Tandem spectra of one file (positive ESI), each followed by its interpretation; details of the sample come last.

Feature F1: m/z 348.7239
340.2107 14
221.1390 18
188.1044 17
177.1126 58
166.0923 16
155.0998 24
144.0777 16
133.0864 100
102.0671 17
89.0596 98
Small ions: 133.0864 C6H13O3+, 89.0596 C4H9O2+. Elutes at 3.1 min.

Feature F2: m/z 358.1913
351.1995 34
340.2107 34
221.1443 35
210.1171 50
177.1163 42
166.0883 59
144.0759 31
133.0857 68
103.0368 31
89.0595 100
Small ions: 133.0857 C6H13O3+, 89.0595 C4H9O2+. Elutes at 3.2 min.

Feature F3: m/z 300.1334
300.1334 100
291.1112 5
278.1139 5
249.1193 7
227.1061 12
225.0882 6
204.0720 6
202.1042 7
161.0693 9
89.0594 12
[M+H]+ of C11H18ClN7O; best candidate, uncertain: EIPA, CCN(c1nc(N)c(C(=O)N=C(N)N)nc1Cl)C(C)C. Elutes at 2.9 min.

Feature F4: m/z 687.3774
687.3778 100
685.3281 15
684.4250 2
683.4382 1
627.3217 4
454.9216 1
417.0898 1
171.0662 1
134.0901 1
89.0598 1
Best ion formula, uncertain: C29H60NaO16+. This ion alone may not settle the call. Elutes at 3.1 min.

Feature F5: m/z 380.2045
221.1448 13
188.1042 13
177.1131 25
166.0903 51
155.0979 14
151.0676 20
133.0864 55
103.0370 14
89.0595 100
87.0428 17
Reads as magnesium adduct ion (MgC17H30N3O5+). Estimated probability 0.62. Elutes at 3.2 min.

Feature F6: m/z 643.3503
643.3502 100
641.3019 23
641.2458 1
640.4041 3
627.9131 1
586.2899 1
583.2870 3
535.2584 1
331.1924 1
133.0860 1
Best ion formula, uncertain: C27H56NaO15+. This ion alone may not settle the call. Elutes at 3.0 min.

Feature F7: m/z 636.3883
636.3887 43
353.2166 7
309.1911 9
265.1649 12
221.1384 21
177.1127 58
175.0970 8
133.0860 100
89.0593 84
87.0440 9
Small ions: 133.0860 C6H13O3+, 89.0593 C4H9O2+, 87.0440 C4H7O2+. Elutes at 3.1 min.

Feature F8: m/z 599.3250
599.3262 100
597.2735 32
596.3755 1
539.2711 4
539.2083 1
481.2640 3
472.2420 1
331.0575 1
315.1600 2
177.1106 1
Best ion formula, uncertain: C25H52NaO14+. This ion alone may not settle the call. Elutes at 3.0 min.

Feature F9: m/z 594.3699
592.3609 42
591.3585 100
283.1735 7
265.1658 10
221.1387 19 C10H21O5+
177.1126 55 C8H17O4+
134.0894 8
133.0857 93 C6H13O3+
89.0594 88 C4H9O2+
87.0444 8 C4H7O2+
C25H56NO14+; most likely C25H52O14 as [M+NH4]+. No structure assigned. Likely class: Organooxygen compounds. Estimated probability 0.89. Elutes at 3.0 min.
Candidates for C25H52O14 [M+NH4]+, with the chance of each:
- 8% OCCOCCOCCOCCOCCOCCOCCOCCOCCOCCOCCOCCOCO (in silico)
- 5% OCCOCCOCCOCCOCCOCCOCCOCCOCCOCCOCCOCC(O)CO (in silico)
- 87% not listed

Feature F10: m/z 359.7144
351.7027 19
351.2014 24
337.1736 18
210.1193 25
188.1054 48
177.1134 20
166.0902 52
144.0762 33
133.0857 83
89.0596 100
Small ions: 144.0762 C5H10N3O2+, 133.0857 C6H13O3+, 89.0596 C4H9O2+. Elutes at 3.1 min.

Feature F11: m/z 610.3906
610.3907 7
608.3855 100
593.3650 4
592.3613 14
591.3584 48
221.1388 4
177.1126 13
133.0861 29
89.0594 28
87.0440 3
Small ions: 133.0861 C6H13O3+, 89.0594 C4H9O2+. Elutes at 3.0 min.

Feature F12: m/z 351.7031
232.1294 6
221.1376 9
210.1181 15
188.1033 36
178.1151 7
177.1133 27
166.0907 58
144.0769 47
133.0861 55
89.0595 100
Small ions: 144.0769 C5H10N3O2+, 133.0861 C6H13O3+, 89.0595 C4H9O2+. Elutes at 3.1 min.

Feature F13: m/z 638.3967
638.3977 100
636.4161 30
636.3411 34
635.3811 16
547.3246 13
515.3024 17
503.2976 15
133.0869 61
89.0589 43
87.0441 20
Best ion formula, uncertain: C27H60NO15+. A better scan would help confirm this. Elutes at 3.0 min.

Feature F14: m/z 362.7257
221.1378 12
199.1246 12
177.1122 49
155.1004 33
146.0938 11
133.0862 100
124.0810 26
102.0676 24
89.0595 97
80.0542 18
Small ions: 133.0862 C6H13O3+, 89.0595 C4H9O2+. Elutes at 3.2 min.

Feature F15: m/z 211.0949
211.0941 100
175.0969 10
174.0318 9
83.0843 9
Best ion formula, uncertain: C9H16NaO4+. This ion alone may not settle the call. Elutes at 3.1 min.

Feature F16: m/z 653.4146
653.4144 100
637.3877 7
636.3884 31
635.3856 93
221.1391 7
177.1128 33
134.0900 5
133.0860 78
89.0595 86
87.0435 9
Small ions: 133.0860 C6H13O3+, 89.0595 C4H9O2+, 87.0435 C4H7O2+. Elutes at 3.0 min.

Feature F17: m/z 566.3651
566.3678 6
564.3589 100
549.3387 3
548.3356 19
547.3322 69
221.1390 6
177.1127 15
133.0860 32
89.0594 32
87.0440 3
Small ions: 133.0860 C6H13O3+, 89.0594 C4H9O2+. Elutes at 2.9 min.

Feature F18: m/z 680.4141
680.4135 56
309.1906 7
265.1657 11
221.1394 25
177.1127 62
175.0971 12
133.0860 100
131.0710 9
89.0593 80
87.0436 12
[M+H]+ of C30H62O16; best candidate, uncertain: HO-PEG15-OH, OCCOCCOCCOCCOCCOCCOCCOCCOCCOCCOCCOCCOCCOCCOCCO. The selected precursor is its M+1 isotope peak. Estimated probability 0.63. Elutes at 3.1 min.

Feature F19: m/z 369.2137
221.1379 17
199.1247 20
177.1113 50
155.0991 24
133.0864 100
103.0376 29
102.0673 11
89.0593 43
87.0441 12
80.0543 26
Reads as magnesium adduct ion (MgC15H36NO5Cl+). Estimated probability 0.52. Elutes at 3.2 min.

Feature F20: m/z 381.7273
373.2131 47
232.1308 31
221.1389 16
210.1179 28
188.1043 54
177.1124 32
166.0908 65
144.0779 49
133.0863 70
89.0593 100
Small ions: 133.0863 C6H13O3+, 89.0593 C4H9O2+. Elutes at 3.2 min.

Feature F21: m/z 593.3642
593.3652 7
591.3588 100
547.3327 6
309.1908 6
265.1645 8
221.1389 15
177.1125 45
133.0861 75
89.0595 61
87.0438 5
Small ions: 133.0861 C6H13O3+, 89.0595 C4H9O2+, 87.0438 C4H7O2+. Elutes at 3.0 min.

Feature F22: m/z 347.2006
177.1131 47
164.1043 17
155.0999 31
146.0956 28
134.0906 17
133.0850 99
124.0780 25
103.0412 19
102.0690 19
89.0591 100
Reads as magnesium adduct ion (MgC18H31N2OS+). Estimated probability 0.64. Elutes at 3.1 min.

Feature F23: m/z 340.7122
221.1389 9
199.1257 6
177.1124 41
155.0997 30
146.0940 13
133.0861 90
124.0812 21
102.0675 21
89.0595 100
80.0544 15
Small ions: 133.0861 C6H13O3+, 89.0595 C4H9O2+. Elutes at 3.1 min.

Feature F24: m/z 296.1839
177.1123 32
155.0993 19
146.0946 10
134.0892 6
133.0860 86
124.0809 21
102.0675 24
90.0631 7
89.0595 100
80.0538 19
Small ions: 133.0860 C6H13O3+, 89.0595 C4H9O2+. Elutes at 3.0 min.

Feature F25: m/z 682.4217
682.4203 35
680.4161 36
679.4125 100
265.1648 11 C12H25O6+
221.1389 13 C10H21O5+
177.1123 49 C8H17O4+
134.0897 8
133.0865 89 C6H13O3+
89.0592 72 C4H9O2+
87.0437 21 C4H7O2+
C29H64NO16+; most likely C29H60O16 as [M+NH4]+. No structure assigned. Likely class: Organooxygen compounds. Estimated probability 0.85. Elutes at 3.1 min.

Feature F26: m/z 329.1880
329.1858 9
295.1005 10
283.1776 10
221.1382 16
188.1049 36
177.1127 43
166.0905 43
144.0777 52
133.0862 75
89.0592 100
Tentative formulas, best first: C17H30O4P+ 0.22. Small ions: 133.0862 C6H13O3+, 89.0592 C4H9O2+. Elutes at 3.1 min.

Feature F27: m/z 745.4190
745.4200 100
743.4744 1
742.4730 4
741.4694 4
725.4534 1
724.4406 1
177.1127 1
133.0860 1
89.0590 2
Best ion formula, uncertain: C32H66NaO17+. A better scan would help confirm this. Elutes at 3.2 min.

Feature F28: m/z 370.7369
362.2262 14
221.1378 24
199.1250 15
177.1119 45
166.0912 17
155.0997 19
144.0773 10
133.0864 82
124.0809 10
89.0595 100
Small ions: 133.0864 C6H13O3+, 89.0595 C4H9O2+. Elutes at 3.2 min.

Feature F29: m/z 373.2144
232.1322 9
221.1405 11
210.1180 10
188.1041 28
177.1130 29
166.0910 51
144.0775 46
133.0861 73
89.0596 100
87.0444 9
Reads as magnesium adduct ion (MgC11H33N4O8+). Estimated probability 0.58. Elutes at 3.2 min.

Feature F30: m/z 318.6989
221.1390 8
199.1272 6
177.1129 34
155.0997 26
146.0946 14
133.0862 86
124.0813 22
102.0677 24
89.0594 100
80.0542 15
Small ions: 89.0594 C4H9O2+. Elutes at 3.0 min.

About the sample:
Source: Homo sapiens
Mass spectrometer: maXis impact HD
This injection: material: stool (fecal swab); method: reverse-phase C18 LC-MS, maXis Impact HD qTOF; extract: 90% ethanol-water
Title: American Gut Phase 1 - Metabolomics
